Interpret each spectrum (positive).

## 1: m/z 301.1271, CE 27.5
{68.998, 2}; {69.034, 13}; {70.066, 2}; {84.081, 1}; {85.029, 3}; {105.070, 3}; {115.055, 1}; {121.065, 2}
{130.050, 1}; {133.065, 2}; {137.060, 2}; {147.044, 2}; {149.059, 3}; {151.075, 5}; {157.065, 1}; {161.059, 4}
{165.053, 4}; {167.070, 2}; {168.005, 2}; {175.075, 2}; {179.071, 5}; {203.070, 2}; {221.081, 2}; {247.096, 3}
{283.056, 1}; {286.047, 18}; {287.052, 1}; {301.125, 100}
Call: Precursor loses 3 H2O to 247.096, C6H12O6 to 121.065. Low-mass fragments fit 130.050 C5H8NO3+, 121.065 C8H9O+, 115.055 C9H7+, 105.070 C8H9+, 85.029 C4H5O2+, 84.081 C5H10N+, 70.066 C4H8N+.

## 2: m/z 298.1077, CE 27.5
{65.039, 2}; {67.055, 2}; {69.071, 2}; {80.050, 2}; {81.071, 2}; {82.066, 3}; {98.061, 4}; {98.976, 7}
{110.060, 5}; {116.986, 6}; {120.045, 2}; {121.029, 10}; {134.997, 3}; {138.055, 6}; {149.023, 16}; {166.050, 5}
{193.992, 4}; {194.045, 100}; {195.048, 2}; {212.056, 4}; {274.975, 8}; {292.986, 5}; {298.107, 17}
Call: Formula candidates: C17H16NO4+, score 0.84. Top candidate: [M+H]+ of C17H15NO4. Under C17H16NO4+: main product ions: 194.045 C9H8NO4+, 166.050 C8H8NO3+, 149.023 C8H5O3+, 138.055 C7H8NO2+, 121.029 C7H5O2+, 110.060 C6H8NO+, 98.061 C5H8NO+.

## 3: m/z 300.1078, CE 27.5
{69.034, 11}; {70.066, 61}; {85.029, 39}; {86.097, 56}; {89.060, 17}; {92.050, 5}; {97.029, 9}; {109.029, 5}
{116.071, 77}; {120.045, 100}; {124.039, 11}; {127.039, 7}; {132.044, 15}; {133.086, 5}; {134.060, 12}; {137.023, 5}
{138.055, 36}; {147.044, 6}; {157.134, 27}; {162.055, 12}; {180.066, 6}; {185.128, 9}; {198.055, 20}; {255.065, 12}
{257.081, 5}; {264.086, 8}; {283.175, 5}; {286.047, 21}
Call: Precursor loses C6H10O5 to 138.055, C6H12O6 to 120.045. Low-mass fragments fit 138.055 C7H8NO2+, 127.039 C6H7O3+, 116.071 C5H10NO2+, 97.029 C5H5O2+, 92.050 C6H6N+, 89.060 C4H9O2+, 86.097 C5H12N+, 85.029 C4H5O2+. Often a marker: 89.060 (polyethylene glycol unit), 86.097 (leucine or isoleucine immonium); isomers are possible.

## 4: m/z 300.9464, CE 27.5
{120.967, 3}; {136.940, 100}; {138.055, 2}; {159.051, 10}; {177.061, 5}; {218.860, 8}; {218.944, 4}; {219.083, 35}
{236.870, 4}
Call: Probably not a sample metabolite as such: salt cluster ion, C6H9O6Na2K2+.

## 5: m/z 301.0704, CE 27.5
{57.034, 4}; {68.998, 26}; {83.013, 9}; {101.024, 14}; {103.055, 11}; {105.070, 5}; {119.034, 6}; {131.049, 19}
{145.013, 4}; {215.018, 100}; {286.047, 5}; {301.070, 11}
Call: Ion formula probably C16H13O6+. Much of the strong signal is not assigned to this ion.

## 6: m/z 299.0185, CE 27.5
{68.998, 44} "C3HO2+"; {89.039, 2}; {92.998, 20}; {117.034, 3}; {135.008, 3}; {135.044, 8}; {137.023, 35}; {145.028, 4}
{147.044, 11}; {161.023, 32}; {169.028, 2}; {173.023, 24}; {179.034, 8}; {182.992, 5}; {187.039, 5}; {191.034, 4}
{197.023, 3}; {201.018, 8}; {203.034, 6}; {215.034, 10} "C12H7O4+"; {219.029, 4}; {229.013, 2}; {243.029, 5} "C13H7O5+"; {247.024, 12}
{271.023, 100}; {272.027, 4}; {299.018, 5} "precursor"
Call: Ion formula probably C15H7O7+.

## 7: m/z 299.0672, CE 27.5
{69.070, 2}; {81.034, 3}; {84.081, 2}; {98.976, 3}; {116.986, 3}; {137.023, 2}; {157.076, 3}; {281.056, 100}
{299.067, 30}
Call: Formula candidates: C10H16N2NaO5S+, score 0.57; C15H11N2O5+, score 0.15. Top candidate: [M+Na]+ of C10H16N2O5S. Precursor loses H2O to 281.056.

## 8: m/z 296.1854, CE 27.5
{55.055, 7} "C4H7+"; {67.055, 4} "C5H7+"; {69.071, 4} "C5H9+"; {70.041, 100}; {79.055, 3}; {81.071, 6} "C6H9+"; {83.050, 6} "C5H7O+"; {91.055, 3}
{93.070, 4} "C7H9+"; {95.086, 4} "C7H11+"; {101.095, 2}; {119.086, 3}; {137.897, 3}; {147.080, 3}; {157.102, 3}; {236.152, 4}
{278.126, 3}; {278.219, 5}; {278.247, 5}
Call: Ion formula probably C16H26NO4+.

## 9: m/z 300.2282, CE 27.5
{58.066, 2}; {68.998, 28} "C3HO2+"; {69.071, 2}; {70.066, 6} "C4H8N+"; {72.045, 3}; {72.081, 15} "C4H10N+"; {79.055, 16} "C6H7+"; {84.081, 2}
{97.065, 100} "C6H9O+"; {100.076, 40} "C5H10NO+"; {107.049, 4} "C7H7O+"; {110.097, 4} "C7H12N+"; {124.112, 15} "C8H14N+"; {135.044, 6} "C8H7O2+"; {139.002, 6}; {152.107, 2}
{168.138, 3}; {185.008, 17}; {187.039, 2}; {187.144, 7} "C9H19N2O2+"; {196.133, 4}; {204.171, 9} "C9H22N3O2+"; {256.202, 7} "C13H26N3O2+"; {272.027, 6}
{273.040, 4}; {282.218, 7} "C15H28N3O2+"; {286.046, 9}; {300.228, 31} "precursor"
Call: Ion formula probably C15H30N3O3+.

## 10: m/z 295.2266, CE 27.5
{55.055, 16} "C4H7+"; {67.055, 36} "C5H7+"; {69.071, 9} "C5H9+"; {69.097, 7}; {71.086, 20} "C5H11+"; {79.055, 17} "C6H7+"; {81.070, 22} "C6H9+"; {83.086, 9} "C6H11+"
{91.055, 10} "C7H7+"; {93.070, 17} "C7H9+"; {95.050, 7} "C6H7O+"; {95.086, 11} "C7H11+"; {97.102, 10} "C7H13+"; {99.081, 19} "C6H11O+"; {105.070, 10} "C8H9+"; {107.016, 17}
{107.086, 13} "C8H11+"; {109.101, 11} "C8H13+"; {113.000, 100}; {119.086, 8} "C9H11+"; {121.102, 7} "C9H13+"; {125.096, 7} "C8H13O+"; {127.015, 14}; {135.117, 8} "C10H15+"
{149.027, 24}; {151.112, 15} "C10H15O+"; {206.981, 18}; {277.216, 32} "C18H29O2+"
Call: Composition C18H31O3+; not identified further.

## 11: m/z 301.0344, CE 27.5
{68.998, 25} "C3HO2+"; {111.008, 4}; {121.029, 4} "C7H5O2+"; {127.016, 3}; {135.044, 22}; {137.023, 12} "C7H5O3+"; {139.003, 53}; {147.044, 3}
{157.013, 5}; {168.005, 6}; {185.008, 3}; {186.016, 3}; {195.044, 5} "C13H7O2+"; {203.034, 2}; {241.098, 2}; {273.039, 57} "C14H9O6+"
{274.042, 3}; {283.108, 3}; {285.038, 2}; {286.047, 100}; {287.050, 3}; {301.034, 99} "precursor"
Call: Ion formula probably C15H9O7+.

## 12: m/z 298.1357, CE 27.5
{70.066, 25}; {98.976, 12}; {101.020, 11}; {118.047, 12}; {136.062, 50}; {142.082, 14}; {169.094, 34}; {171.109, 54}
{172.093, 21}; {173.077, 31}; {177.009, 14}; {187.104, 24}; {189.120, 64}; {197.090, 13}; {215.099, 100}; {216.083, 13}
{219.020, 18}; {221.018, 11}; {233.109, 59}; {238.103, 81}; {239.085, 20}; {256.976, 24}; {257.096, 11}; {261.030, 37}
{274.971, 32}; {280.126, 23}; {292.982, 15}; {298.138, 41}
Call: Precursor loses H2O to 280.126, C5H7NO3 to 169.094.

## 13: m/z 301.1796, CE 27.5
{55.055, 2} "C4H7+"; {67.055, 1} "C5H7+"; {69.071, 4} "C5H9+"; {81.070, 3} "C6H9+"; {95.086, 2} "C7H11+"; {97.102, 2} "C7H13+"; {105.070, 2} "C8H9+"; {109.101, 1} "C8H13+"
{121.065, 2} "C8H9O+"; {137.060, 5} "C8H9O2+"; {145.065, 3} "C10H9O+"; {151.075, 2} "C9H11O2+"; {159.080, 2} "C11H11O+"; {163.075, 4} "C10H11O2+"; {171.080, 1} "C12H11O+"; {177.091, 3} "C11H13O2+"
{185.096, 2} "C13H13O+"; {187.075, 7} "C12H11O2+"; {189.091, 5} "C12H13O2+"; {203.106, 19} "C13H15O2+"; {215.107, 6} "C14H15O2+"; {229.122, 1} "C15H17O2+"; {256.146, 4} "C17H20O2+•"; {271.169, 9} "C18H23O2+"
{272.177, 10} "C18H24O2+•"; {273.184, 7}; {286.047, 16}; {301.179, 100} "precursor"
Call: Tentatively Cc1cc2c(cc(O)c1=O)C1(C=O)CCCC(C)(C)C1CC2 or a related isomer (C19H24O3, [M+H]+).
Structure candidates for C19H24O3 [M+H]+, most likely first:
- Cc1cc2c(cc(O)c1=O)C1(C=O)CCCC(C)(C)C1CC2 0.27
- 2-methoxyestrone, COc1cc2c(cc1O)CCC1C2CCC2(C)C(=O)CCC12 0.06
- something else 0.67

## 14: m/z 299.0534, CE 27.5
{67.019, 1}; {68.998, 3} "C3HO2+"; {69.034, 12} "C4H5O+"; {91.055, 5}; {97.029, 1}; {107.013, 2}; {119.049, 3} "C8H7O+"; {121.029, 10} "C7H5O2+"
{123.008, 2}; {125.023, 16} "C6H5O3+"; {153.018, 63} "C7H5O4+"; {171.029, 10}; {178.997, 1}; {181.013, 11} "C8H5O5+"; {197.008, 1}; {199.024, 26} "C8H7O6+"
{243.065, 3} "C14H11O4+"; {271.060, 21} "C15H11O5+"; {299.055, 100} "precursor"
Call: Ion C16H11O6+, likely [M+H]+ of C16H10O6; structure open.

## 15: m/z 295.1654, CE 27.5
{69.034, 4} "C4H5O+"; {69.071, 3}; {70.066, 2}; {72.082, 4} "C4H10N+"; {81.034, 7} "C5H5O+"; {85.029, 14} "C4H5O2+"; {86.097, 5} "C5H12N+"; {91.055, 24} "C7H7+"
{97.029, 4} "C5H5O2+"; {109.029, 4}; {110.060, 2}; {119.049, 16} "C8H7O+"; {121.065, 2}; {126.055, 2}; {127.039, 4}; {136.076, 100} "C8H10NO+"
{137.079, 2}; {145.050, 3}; {151.039, 10} "C8H7O3+"; {208.097, 3}; {222.123, 4}; {267.145, 8}; {295.167, 2} "precursor"
Call: [M+H]+ of C15H22N2O4; probably H-Tyr-Leu-OH, CC(C)CC(NC(=O)C(N)Cc1ccc(O)cc1)C(=O)O or a near isomer.
Structure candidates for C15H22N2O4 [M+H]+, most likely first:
- H-Tyr-Leu-OH, CC(C)CC(NC(=O)C(N)Cc1ccc(O)cc1)C(=O)O 0.38
- H-Tyr-Ile-OH, CCC(C)C(NC(=O)C(N)Cc1ccc(O)cc1)C(=O)O 0.09
- something else 0.53

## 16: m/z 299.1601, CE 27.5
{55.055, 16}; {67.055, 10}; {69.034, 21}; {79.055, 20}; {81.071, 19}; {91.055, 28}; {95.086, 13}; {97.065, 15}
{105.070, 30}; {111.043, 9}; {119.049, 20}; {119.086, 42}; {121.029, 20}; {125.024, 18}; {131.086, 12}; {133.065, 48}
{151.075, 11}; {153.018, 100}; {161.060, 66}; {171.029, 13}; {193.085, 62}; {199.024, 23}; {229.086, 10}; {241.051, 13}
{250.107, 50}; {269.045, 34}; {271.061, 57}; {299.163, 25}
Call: Low-mass fragments fit 131.086 C10H11+, 125.024 C6H5O3+, 119.086 C9H11+, 105.070 C8H9+, 97.065 C6H9O+, 95.086 C7H11+, 91.055 C7H7+, 81.071 C6H9+, 79.055 C6H7+, 67.055 C5H7+. Often a marker: 91.055 (benzyl or tropylium); isomers are possible.

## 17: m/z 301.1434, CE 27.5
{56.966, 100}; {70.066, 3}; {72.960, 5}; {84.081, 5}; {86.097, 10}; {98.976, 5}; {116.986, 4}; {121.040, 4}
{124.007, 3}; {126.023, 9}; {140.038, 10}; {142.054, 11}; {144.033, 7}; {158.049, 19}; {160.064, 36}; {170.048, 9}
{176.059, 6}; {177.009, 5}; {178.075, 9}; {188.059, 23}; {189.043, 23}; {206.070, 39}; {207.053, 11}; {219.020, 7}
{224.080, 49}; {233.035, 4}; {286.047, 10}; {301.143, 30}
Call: Probably not a sample metabolite as such: calcium adduct ion, CaC12H25N2O4+.

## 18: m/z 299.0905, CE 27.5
{103.055, 2}; {139.002, 12}; {241.049, 40} "C14H9O4+"; {269.044, 100} "C15H9O5+"; {270.048, 5}; {284.068, 16} "C16H12O5+•"; {299.091, 95} "precursor"
Call: Tentatively 7-Hydroxy-5,8-Dimethoxyflavone, COc1c(O)cc(OC)c2c(=O)cc(-c3ccccc3)oc12 or a related isomer (C17H14O5, [M+H]+).
Structure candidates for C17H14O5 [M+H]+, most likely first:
- 7-Hydroxy-5,8-Dimethoxyflavone, COc1c(O)cc(OC)c2c(=O)cc(-c3ccccc3)oc12 0.10
- something else 0.90

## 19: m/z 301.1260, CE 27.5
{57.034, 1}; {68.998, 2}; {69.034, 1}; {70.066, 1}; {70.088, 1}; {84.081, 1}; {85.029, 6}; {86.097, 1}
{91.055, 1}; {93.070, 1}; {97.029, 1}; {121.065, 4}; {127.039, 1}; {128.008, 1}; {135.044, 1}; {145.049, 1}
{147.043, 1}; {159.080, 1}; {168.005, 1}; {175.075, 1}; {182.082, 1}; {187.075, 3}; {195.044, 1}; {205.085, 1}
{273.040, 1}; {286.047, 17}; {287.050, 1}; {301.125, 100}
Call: Low-mass fragments fit 121.065 C8H9O+, 97.029 C5H5O2+, 93.070 C7H9+, 91.055 C7H7+, 86.097 C5H12N+, 85.029 C4H5O2+, 84.081 C5H10N+, 70.066 C4H8N+.

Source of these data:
Species named by the depositors: Scutellaria barbata
Acquired on: Q Exactive
Study: Reference metabolome of Scutellaria barbata, several tissues, redundant spectra removed
